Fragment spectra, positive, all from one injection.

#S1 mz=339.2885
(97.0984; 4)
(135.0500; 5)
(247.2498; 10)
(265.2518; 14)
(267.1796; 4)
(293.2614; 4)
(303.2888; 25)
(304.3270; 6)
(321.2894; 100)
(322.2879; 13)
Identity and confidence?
Tentative composition C21H39O3+. Some main peaks are unassigned, so the spectrum may be mixed. Observed at 2537 s.

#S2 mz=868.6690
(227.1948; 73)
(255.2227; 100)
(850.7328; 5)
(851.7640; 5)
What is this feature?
Tentative composition C46H94NO13+. A better scan would help confirm this. Some main peaks are unassigned, so the spectrum may be mixed. Observed at 2565 s.

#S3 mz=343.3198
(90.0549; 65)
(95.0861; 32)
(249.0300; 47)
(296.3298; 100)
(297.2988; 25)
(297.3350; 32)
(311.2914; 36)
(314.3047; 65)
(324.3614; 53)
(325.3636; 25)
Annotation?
Tentative composition C21H43O3+. A better scan would help confirm this. Observed at 2595 s.

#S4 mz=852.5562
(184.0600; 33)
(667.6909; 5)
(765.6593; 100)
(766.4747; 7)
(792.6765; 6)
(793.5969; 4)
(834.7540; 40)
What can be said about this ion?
Tentative composition C43H83NO13P+. This ion alone may not settle the call. Some main peaks are unassigned, so the spectrum may be mixed. Observed at 2679 s.

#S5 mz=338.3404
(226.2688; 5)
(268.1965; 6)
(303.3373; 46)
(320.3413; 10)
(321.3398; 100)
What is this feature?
Tentative composition C22H44NO+. Observed at 2542 s.

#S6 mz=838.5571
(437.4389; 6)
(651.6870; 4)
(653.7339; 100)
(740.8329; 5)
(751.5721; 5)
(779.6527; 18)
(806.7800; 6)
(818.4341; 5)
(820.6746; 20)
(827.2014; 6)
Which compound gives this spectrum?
Tentative composition C46H81NO10P+. Some main peaks are unassigned, so the spectrum may be mixed. Observed at 2559 s.

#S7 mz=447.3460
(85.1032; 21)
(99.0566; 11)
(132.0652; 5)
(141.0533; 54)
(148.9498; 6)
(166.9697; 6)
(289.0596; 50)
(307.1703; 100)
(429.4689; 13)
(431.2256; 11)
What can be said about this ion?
Tentative composition C28H47O4+. Some main peaks are unassigned, so the spectrum may be mixed. Observed at 2617 s.

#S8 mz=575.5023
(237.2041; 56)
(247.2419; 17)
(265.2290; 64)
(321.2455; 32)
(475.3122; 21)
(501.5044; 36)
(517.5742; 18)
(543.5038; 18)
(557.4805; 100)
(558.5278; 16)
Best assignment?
Losses from the precursor: C2H2O3 to 501.5044. Peaks explained: 501.5044 C35H65O+, 247.2419 C18H31+. Tentative composition C37H67O4+. Some main peaks are unassigned, so the spectrum may be mixed. Observed at 2612 s.

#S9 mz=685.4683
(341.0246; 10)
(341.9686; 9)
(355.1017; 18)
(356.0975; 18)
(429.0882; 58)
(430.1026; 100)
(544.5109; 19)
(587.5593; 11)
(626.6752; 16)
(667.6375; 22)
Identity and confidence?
Likely siloxane background ion. A better scan would help confirm this. Observed at 2597 s.

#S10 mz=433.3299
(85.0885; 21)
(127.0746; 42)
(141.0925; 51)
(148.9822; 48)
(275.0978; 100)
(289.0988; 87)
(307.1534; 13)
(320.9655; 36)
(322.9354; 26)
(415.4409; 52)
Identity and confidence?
Tentative composition C27H45O4+. Some main peaks are unassigned, so the spectrum may be mixed. Observed at 2675 s.

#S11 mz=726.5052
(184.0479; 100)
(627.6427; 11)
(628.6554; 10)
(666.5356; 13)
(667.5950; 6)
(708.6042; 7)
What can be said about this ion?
Tentative composition C40H73NO8P+. A better scan would help confirm this. Observed at 2552 s.

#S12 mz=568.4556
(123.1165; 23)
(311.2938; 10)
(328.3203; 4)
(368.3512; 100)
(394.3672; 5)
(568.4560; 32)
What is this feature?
Main product ions: 394.3672 C25H48NO2+, 368.3512 C23H46NO2+, 311.2938 C20H39O2+, 123.1165 C9H15+. Ion C33H62NO6+, likely [M+H]+ of C33H61NO6; structure open. Observed at 2543 s.
Candidates for C33H61NO6 [M+H]+, with the chance of each: 21% CCCCCCCCCCCCCCCCCC(=O)OCCN1C(C)(C)CC(OC(=O)CCC(=O)O)CC1(C)C (in silico); 79% other

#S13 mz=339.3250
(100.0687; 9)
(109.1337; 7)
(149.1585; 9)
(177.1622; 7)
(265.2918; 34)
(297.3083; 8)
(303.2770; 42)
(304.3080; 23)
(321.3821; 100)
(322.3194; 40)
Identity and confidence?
Tentative composition C22H43O2+. Some main peaks are unassigned, so the spectrum may be mixed. Observed at 2697 s.

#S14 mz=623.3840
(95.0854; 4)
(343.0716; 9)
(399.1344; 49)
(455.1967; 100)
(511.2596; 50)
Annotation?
Candidate ion formulas, none certain: C38H56O5P+, score 0.17. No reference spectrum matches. Observed at 2571 s.

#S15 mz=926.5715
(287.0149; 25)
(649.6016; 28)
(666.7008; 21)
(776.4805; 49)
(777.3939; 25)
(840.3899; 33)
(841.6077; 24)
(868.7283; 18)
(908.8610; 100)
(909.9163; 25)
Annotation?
Tentative composition C49H85NO13P+. Some main peaks are unassigned, so the spectrum may be mixed. Observed at 2674 s.

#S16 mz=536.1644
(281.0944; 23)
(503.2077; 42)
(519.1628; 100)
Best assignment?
Likely siloxane background ion. A better scan would help confirm this. Observed at 2553 s.

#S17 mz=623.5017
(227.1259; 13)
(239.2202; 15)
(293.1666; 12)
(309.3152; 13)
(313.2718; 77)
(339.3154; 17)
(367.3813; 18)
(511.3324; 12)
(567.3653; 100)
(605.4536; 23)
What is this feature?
Composition C41H67O4+; not identified further. A better scan would help confirm this. Some main peaks are unassigned, so the spectrum may be mixed. Observed at 2632 s.

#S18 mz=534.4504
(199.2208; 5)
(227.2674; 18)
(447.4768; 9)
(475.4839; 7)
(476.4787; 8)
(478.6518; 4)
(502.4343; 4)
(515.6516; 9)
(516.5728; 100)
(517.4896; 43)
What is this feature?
Tentative composition C33H60NO4+. A better scan would help confirm this. Some main peaks are unassigned, so the spectrum may be mixed. Observed at 2682 s.

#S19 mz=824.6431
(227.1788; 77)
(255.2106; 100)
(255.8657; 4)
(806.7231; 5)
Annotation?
Ion C44H90NO12+, likely [M+NH4]+ of C44H86O12; structure open. Class: Glycerolipids. A better scan would help confirm this. Observed at 2673 s.
Candidates for C44H86O12 [M+NH4]+, with the chance of each: 19% CCCCCCCCCCCCCC(=O)OCCOCCOCCOCCOCCOCCOCCOCCOCCOC(=O)CCCCCCCCCCC (in silico); 81% other

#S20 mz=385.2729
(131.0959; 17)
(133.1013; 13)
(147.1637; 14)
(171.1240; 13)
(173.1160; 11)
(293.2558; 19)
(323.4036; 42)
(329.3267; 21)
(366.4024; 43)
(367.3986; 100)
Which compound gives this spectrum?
Composition C25H37O3+; not identified further. A better scan would help confirm this. Some main peaks are unassigned, so the spectrum may be mixed. Observed at 2541 s.

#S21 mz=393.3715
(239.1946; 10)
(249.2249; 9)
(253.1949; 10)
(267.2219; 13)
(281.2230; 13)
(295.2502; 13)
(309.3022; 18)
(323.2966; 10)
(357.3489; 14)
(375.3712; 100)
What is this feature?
Tentative composition C26H49O2+. A better scan would help confirm this. Some main peaks are unassigned, so the spectrum may be mixed. Observed at 2668 s.

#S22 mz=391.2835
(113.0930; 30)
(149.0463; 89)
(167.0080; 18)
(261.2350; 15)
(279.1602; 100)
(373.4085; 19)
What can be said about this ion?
Tentative composition C24H39O4+. Some main peaks are unassigned, so the spectrum may be mixed. Observed at 2560 s.

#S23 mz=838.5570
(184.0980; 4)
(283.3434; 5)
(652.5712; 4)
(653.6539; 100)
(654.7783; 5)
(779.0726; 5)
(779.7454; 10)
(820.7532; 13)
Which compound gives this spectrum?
Tentative composition C46H81NO10P+. A better scan would help confirm this. Some main peaks are unassigned, so the spectrum may be mixed. Observed at 2627 s.

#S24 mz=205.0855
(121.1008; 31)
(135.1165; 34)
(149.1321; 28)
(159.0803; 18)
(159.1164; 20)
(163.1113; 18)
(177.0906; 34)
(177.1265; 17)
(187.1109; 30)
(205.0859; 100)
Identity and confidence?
Losses from the precursor: CO to 177.0906, CH2O2 to 159.0803. Composition C12H13O3+; not identified further. A better scan would help confirm this. Observed at 2613 s.

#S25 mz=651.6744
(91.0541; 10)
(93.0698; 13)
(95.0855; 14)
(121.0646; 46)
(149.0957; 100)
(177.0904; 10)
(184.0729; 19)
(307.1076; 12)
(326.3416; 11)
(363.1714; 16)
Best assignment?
Main product ions: 326.3416 C21H44NO+, 149.0957 C10H13O+, 121.0646 C8H9O+, 95.0855 C7H11+, 93.0698 C7H9+, 91.0541 C7H7+. Tentative composition C42H87N2O2+. Observed at 2661 s.

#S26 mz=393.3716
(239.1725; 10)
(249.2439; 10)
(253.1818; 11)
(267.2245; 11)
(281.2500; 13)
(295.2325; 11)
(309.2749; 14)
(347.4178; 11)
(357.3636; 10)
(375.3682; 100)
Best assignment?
Tentative composition C26H49O2+. Some main peaks are unassigned, so the spectrum may be mixed. Observed at 2606 s.

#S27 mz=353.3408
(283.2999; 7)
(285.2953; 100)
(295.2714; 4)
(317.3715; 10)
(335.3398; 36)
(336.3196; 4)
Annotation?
Composition C23H45O2+; not identified further. A better scan would help confirm this. Some main peaks are unassigned, so the spectrum may be mixed. Observed at 2584 s.

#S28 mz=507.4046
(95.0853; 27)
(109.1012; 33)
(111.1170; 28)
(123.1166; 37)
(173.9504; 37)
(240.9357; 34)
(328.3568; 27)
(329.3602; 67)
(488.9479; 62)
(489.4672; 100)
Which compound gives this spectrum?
By mass alone: 123.1166 C9H15+, 111.1170 C8H15+, 109.1012 C8H13+, 95.0853 C7H11+. No formula scored well. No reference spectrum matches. Observed at 2695 s.

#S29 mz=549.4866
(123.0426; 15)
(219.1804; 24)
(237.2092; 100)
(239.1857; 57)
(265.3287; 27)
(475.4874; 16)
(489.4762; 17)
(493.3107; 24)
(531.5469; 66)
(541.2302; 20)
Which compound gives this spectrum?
Losses from the precursor: C2H2O3 to 475.4874. Composition C35H65O4+; not identified further. A better scan would help confirm this. Some main peaks are unassigned, so the spectrum may be mixed. Observed at 2592 s.

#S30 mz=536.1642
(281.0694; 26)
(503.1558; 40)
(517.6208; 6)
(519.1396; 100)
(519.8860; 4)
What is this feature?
Likely siloxane background ion. A better scan would help confirm this. Observed at 2619 s.

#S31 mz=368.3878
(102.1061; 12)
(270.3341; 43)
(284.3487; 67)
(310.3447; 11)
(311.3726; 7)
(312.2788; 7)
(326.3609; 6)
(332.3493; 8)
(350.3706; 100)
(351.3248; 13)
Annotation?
Tentative composition C24H50NO+. A better scan would help confirm this. Observed at 2609 s.

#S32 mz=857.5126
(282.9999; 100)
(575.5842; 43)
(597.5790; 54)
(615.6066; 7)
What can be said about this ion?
Tentative composition C43H79NaO13P+. A better scan would help confirm this. Observed at 2643 s.

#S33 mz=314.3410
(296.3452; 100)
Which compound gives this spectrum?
Tentative composition C20H44NO+. Some main peaks are unassigned, so the spectrum may be mixed. Observed at 2678 s.

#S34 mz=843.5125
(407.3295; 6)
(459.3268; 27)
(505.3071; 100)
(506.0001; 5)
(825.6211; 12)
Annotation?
Tentative composition C46H77NaO10P+. Observed at 2578 s.

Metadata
Species: Homo sapiens
Acquired on: LTQ Orbitrap Velos
Preparation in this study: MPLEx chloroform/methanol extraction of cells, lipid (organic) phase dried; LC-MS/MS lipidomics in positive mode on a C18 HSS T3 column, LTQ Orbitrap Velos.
Sample: treatment: mock infection (control); material: primary lung fibroblasts; method: lipidomics LC-MS/MS, HSST3 column, positive mode; time: 48 h
Data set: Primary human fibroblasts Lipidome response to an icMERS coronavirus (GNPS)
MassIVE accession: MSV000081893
